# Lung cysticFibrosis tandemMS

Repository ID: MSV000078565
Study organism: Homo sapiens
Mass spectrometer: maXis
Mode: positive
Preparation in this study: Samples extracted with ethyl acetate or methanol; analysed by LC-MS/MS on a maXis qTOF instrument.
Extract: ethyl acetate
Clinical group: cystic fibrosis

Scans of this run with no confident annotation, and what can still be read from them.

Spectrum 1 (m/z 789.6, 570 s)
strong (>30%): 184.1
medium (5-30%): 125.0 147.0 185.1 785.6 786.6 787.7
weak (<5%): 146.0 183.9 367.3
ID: A weak lead: SM 42:5;O2, C47H87N2O6P, [M+H-H2O]+.

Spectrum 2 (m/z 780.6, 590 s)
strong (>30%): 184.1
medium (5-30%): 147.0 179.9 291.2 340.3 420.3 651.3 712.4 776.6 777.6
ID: C44H79NO8P+; most likely C44H78NO8P as [M+H]+. No structure assigned.

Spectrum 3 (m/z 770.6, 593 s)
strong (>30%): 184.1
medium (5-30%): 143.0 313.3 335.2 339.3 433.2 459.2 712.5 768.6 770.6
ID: A weak lead: PC O-36:3, C44H85NO7P, [M]+.

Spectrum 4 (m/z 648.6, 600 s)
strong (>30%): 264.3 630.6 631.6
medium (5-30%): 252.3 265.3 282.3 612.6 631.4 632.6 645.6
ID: Best ion formula, uncertain: C42H82NO3+.

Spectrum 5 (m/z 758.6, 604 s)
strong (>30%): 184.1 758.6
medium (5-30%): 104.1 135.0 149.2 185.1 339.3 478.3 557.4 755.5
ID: A weak lead: SM 36:4;O3, C41H77N2O7P, [M+NH4]+.

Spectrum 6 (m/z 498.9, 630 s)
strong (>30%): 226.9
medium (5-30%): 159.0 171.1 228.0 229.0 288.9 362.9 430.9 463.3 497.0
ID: Likely inorganic or metal-containing ion.

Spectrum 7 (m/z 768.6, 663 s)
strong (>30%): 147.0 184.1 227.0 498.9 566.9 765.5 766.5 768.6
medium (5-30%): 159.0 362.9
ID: Best ion formula, uncertain: C44H83NO7P+.

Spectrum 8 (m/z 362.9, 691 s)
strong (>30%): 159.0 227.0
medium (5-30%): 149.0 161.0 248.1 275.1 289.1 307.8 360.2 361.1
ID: Likely inorganic or metal-containing ion.
